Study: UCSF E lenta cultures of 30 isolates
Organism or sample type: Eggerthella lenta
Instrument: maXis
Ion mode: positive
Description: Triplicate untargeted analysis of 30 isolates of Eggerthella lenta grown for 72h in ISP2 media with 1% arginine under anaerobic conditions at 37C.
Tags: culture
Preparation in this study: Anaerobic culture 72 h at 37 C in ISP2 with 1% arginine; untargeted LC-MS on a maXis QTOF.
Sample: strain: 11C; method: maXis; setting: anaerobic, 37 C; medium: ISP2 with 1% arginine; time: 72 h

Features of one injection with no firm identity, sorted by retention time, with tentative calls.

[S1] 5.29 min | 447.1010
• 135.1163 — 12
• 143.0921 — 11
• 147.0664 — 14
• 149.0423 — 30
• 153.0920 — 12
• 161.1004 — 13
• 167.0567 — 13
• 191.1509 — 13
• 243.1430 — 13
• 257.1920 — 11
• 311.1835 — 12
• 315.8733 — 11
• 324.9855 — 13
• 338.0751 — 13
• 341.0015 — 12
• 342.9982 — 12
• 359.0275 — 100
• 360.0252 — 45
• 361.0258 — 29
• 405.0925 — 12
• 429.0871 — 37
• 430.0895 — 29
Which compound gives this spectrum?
Likely siloxane background ion. A better scan would help confirm this.

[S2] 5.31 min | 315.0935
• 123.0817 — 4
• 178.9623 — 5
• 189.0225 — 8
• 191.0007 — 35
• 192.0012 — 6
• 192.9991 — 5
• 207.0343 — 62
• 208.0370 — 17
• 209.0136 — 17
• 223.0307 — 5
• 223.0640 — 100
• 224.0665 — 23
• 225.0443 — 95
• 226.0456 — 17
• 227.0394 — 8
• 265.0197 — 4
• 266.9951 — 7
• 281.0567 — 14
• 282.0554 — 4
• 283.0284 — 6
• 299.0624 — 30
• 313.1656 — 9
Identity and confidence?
Likely siloxane background ion.

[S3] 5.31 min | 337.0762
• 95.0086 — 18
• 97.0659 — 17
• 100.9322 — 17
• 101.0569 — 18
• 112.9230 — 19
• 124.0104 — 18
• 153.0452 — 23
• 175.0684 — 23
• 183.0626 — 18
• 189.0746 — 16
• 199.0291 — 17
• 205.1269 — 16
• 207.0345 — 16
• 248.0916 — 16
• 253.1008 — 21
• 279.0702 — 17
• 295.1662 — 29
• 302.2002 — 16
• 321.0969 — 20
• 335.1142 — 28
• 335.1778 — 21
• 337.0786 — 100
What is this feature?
By mass alone: 97.0659 C6H9O+.

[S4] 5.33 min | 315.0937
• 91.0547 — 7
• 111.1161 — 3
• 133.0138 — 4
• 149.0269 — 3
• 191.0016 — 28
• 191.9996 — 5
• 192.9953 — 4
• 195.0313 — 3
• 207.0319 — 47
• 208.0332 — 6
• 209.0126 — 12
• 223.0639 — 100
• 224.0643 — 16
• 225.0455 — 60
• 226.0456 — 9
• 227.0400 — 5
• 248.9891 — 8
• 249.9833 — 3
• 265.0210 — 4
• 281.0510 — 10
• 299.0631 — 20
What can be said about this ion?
Likely siloxane background ion.

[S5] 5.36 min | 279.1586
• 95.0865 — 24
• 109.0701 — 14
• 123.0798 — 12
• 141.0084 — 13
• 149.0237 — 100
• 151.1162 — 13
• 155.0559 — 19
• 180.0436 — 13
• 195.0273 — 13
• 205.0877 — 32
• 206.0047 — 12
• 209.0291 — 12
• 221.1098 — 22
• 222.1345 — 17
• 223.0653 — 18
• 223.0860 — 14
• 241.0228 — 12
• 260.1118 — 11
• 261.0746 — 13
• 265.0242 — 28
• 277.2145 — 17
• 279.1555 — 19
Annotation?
Likely formula C16H22O4 ([M+H]+, ion C16H23O4+). Some main peaks are unassigned, so the spectrum may be mixed.

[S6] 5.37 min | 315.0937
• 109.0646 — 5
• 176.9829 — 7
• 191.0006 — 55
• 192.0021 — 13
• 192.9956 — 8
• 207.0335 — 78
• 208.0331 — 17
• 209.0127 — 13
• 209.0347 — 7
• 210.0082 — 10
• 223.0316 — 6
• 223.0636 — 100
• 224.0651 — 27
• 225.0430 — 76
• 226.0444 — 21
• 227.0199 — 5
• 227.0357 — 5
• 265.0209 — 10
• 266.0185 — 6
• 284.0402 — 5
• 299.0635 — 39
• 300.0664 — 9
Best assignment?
Likely siloxane background ion.

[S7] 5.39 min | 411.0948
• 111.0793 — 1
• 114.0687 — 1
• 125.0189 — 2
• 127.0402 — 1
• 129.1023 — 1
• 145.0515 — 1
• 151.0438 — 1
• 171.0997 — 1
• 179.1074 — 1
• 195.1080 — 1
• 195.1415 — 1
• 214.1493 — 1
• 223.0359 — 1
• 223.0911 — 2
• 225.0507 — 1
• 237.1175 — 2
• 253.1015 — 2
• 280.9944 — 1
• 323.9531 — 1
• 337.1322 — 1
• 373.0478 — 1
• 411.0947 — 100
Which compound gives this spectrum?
Best ion formula, uncertain: C20H15F3N2NaO3+. Another ion of the same compound would help confirm this.

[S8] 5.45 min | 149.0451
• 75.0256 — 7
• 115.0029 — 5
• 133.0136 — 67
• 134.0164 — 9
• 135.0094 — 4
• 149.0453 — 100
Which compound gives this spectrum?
Best ion formula, uncertain: C5H9O5+. A better scan would help confirm this.
Peak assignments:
  m/z 149.0453 C5H9O5+ (precursor)
  m/z 133.0136 C4H5O5+ (CH4 lost)
  m/z 115.0029 C4H3O4+ (CH6O lost)

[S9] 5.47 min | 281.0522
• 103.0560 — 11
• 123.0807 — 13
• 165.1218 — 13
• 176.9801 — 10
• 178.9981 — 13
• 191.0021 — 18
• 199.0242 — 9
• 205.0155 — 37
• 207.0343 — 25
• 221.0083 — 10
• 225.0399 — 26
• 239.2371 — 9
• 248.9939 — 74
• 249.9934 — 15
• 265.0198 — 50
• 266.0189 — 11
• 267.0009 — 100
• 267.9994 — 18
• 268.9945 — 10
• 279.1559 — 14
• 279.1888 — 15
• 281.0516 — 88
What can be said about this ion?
No confident match or formula.

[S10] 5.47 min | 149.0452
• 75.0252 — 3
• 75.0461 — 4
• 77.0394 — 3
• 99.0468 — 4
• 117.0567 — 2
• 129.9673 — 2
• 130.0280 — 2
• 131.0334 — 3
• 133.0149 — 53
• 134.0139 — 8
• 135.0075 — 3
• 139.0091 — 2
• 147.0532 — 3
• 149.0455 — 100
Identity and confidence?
Composition C5H9O5+; not identified further. A better scan would help confirm this.

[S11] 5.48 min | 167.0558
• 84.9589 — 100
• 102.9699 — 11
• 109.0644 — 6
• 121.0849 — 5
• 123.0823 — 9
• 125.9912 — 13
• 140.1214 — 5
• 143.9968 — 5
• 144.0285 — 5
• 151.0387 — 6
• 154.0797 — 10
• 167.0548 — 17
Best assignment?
Likely siloxane background ion. A better scan would help confirm this.

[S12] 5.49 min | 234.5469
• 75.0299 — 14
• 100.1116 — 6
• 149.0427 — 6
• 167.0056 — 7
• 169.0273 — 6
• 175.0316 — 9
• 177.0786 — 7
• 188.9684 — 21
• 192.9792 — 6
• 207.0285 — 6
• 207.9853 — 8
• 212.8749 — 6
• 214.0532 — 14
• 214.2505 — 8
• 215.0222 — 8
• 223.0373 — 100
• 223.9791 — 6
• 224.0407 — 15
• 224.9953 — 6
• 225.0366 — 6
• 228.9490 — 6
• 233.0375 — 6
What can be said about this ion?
Unassigned.

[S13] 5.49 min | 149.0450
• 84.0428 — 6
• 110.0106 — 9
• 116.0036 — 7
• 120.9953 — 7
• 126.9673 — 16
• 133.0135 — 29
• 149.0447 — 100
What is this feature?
Best ion formula, uncertain: C5H9O5+.

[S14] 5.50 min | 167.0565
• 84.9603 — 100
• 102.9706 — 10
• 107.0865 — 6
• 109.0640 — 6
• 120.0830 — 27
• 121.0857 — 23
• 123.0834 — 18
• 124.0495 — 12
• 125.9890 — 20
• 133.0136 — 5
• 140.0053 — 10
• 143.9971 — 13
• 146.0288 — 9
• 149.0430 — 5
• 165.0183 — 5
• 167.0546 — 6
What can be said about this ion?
Likely siloxane background ion. A better scan would help confirm this.

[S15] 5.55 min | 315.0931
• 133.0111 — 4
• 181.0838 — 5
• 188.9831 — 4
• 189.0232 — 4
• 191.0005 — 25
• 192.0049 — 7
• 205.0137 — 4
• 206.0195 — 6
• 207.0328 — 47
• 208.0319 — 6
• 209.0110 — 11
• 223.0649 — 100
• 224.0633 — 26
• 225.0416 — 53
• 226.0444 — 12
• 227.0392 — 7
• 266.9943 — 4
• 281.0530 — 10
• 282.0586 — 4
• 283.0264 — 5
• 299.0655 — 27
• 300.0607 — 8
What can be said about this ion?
Likely siloxane background ion.
